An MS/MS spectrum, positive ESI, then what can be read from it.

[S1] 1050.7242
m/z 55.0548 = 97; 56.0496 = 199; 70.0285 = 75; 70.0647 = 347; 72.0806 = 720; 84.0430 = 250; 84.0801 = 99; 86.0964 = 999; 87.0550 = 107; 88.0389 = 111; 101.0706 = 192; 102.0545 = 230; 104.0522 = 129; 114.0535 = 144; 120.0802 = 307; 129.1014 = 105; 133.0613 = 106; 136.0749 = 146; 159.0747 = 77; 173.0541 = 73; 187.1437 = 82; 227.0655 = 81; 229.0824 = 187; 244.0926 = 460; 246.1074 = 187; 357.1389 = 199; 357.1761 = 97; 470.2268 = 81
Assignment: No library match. No confident formula. By mass alone: 120.0802 C8H10N+, 102.0545 C4H8NO2+, 101.0706 C4H9N2O+, 88.0389 C3H6NO2+, 87.0550 C3H7N2O+, 86.0964 C5H12N+, 84.0801 C5H10N+, 72.0806 C4H10N+, 70.0647 C4H8N+, 70.0285 C3H4NO+, 56.0496 C3H6N+, 55.0548 C4H7+. Eluted at 754 s.

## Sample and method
Study organism: Homo sapiens
MS platform: 6545 Q-TOF LC/MS
Preparation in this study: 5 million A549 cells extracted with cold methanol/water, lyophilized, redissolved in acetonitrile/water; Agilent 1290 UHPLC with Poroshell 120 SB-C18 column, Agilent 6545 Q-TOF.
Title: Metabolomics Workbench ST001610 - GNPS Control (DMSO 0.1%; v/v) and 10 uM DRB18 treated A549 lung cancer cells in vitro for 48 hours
